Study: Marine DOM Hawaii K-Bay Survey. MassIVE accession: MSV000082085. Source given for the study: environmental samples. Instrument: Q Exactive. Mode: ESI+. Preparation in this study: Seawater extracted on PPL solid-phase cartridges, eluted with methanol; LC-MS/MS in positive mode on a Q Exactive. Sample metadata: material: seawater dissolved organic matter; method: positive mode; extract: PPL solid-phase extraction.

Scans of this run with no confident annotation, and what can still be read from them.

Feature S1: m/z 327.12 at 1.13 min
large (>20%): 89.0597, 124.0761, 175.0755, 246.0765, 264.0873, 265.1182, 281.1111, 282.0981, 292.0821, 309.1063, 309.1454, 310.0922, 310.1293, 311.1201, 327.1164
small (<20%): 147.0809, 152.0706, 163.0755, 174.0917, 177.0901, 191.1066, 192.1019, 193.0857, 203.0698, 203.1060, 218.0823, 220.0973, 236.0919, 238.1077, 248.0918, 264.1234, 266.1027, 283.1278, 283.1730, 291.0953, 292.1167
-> By mass alone: 124.0761 C7H10NO+, 89.0597 C4H9O2+. Often a marker: 89.0597 (polyethylene glycol unit); isomers are possible.

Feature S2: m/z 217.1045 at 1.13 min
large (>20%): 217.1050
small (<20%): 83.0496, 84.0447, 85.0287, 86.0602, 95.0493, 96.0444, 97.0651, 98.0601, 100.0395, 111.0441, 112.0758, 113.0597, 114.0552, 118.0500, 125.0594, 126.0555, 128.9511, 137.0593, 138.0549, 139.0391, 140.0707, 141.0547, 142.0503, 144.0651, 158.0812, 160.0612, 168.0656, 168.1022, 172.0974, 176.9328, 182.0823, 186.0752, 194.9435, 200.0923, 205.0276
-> Likely inorganic or metal-containing ion. This scan alone may not settle the call. Confidence 0.78.

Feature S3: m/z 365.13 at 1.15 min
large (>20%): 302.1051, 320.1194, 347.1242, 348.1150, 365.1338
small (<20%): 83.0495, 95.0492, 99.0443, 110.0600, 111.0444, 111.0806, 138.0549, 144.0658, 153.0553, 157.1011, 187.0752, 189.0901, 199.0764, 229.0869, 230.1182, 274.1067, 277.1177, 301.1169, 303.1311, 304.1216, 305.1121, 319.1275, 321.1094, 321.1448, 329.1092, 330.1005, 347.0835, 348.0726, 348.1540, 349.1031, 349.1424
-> By mass alone: 157.1011 C12H13+, 153.0553 C8H9O3+, 144.0658 C6H10NO3+, 111.0444 C6H7O2+, 83.0495 C5H7O+.

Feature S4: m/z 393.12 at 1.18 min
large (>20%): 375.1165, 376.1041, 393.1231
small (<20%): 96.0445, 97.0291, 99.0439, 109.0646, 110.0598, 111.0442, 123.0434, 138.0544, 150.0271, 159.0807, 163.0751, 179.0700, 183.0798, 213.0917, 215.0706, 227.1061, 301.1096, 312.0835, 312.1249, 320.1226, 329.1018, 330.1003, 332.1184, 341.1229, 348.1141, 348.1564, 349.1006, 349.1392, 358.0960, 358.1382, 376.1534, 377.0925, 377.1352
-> By mass alone: 97.0291 C5H5O2+.

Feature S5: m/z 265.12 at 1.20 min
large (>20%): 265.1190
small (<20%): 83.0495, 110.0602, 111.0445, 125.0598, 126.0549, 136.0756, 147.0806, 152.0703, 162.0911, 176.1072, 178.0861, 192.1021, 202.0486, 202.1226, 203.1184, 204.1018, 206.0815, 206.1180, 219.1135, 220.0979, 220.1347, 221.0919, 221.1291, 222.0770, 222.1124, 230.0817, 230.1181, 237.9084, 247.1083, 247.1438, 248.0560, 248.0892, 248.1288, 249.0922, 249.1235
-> Likely calcium adduct ion: CaC10H22N2O2Na+. Confidence 0.61.

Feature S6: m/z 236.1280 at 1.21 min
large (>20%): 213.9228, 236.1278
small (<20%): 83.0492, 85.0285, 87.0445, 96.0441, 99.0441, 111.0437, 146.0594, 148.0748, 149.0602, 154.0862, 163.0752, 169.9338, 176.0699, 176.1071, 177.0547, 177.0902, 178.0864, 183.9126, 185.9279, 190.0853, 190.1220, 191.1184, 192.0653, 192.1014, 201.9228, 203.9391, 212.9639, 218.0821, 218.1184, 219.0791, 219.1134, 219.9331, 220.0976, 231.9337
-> By mass alone: 85.0285 C4H5O2+.

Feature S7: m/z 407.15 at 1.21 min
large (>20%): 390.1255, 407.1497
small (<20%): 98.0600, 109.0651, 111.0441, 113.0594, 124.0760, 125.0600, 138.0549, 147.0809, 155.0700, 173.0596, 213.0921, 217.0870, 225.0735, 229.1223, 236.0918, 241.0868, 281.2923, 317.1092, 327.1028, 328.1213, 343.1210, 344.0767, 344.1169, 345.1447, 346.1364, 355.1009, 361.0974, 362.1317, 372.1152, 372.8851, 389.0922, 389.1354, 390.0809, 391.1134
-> By mass alone: 125.0600 C7H9O2+, 124.0760 C7H10NO+, 109.0651 C7H9O+.

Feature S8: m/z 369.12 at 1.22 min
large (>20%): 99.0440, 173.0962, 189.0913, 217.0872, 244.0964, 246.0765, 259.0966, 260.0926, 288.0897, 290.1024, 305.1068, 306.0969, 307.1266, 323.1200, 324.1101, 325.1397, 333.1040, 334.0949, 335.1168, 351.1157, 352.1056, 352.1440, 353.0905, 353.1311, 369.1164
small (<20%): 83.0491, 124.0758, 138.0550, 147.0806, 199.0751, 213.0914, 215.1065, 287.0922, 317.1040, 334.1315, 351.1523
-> Likely metal adduct ion. Confidence 0.52.

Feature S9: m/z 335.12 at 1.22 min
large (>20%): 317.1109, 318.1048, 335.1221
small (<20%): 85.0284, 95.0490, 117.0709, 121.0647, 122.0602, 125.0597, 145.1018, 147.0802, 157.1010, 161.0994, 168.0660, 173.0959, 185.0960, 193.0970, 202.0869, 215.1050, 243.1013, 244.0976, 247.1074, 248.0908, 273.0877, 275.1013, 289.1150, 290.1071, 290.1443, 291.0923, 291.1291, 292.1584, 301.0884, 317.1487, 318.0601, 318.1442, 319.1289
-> By mass alone: 168.0660 C8H10NO3+, 157.1010 C12H13+, 145.1018 C11H13+, 117.0709 C9H9+, 85.0284 C4H5O2+.

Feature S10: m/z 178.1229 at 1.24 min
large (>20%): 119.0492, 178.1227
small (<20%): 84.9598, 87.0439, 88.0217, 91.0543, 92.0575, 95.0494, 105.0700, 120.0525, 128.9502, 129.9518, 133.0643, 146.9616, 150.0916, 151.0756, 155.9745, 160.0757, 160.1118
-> By mass alone: 91.0543 C7H7+. Often a marker: 91.0543 (benzyl or tropylium); isomers are possible.

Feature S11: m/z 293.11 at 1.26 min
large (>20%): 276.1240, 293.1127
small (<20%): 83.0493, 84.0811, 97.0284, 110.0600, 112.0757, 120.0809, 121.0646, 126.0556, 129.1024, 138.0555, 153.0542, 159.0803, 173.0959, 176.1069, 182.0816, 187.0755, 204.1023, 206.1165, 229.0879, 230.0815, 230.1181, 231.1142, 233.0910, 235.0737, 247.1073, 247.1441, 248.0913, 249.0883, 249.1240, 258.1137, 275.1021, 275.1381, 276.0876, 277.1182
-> By mass alone: 138.0555 C7H8NO2+, 126.0556 C6H8NO2+, 120.0809 C8H10N+, 84.0811 C5H10N+. Often a marker: 120.0809 (phenylalanine immonium), 84.0811 (lysine or pipecolate immonium); isomers are possible.

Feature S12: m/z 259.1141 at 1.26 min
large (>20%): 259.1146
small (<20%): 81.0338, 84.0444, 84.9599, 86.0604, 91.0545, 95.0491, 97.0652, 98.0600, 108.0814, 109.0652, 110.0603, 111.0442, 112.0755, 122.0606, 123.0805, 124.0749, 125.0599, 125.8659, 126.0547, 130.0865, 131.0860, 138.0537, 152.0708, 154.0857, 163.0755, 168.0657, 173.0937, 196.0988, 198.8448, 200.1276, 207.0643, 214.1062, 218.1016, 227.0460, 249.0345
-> By mass alone: 131.0860 C10H11+, 109.0652 C7H9O+, 97.0652 C6H9O+, 91.0545 C7H7+, 81.0338 C5H5O+. Often a marker: 91.0545 (benzyl or tropylium); isomers are possible.

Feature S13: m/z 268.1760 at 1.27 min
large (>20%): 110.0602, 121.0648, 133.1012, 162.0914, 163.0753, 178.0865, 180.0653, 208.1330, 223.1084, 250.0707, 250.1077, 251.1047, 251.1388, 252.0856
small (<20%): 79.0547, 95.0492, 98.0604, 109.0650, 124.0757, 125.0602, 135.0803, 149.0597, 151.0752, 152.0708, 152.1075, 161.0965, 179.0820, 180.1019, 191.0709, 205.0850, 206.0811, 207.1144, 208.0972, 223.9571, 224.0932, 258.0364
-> Unknown.

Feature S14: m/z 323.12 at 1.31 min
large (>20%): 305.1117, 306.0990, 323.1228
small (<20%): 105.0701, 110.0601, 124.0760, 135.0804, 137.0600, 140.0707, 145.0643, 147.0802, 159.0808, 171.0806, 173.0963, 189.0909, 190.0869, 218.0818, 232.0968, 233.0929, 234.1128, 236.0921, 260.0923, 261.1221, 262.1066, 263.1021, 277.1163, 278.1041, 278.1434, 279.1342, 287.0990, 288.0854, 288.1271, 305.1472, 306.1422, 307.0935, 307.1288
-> By mass alone: 124.0760 C7H10NO+, 105.0701 C8H9+.

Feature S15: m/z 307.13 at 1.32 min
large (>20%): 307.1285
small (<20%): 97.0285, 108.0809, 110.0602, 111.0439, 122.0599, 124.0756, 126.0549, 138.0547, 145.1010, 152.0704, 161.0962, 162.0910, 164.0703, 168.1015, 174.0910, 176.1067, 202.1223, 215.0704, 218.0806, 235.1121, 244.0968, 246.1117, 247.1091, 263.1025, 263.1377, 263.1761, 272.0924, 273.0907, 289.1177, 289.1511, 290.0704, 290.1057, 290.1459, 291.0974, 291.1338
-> By mass alone: 145.1010 C11H13+, 108.0809 C7H10N+.

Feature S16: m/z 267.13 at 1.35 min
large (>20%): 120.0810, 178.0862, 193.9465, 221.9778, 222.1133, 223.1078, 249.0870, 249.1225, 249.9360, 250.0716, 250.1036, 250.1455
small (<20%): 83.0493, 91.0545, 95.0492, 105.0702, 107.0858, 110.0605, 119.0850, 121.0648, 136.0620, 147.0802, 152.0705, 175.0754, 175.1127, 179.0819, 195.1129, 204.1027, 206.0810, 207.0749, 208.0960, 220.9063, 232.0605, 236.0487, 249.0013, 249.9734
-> Likely calcium adduct ion: CaC10H27O3S+. Confidence 0.51.
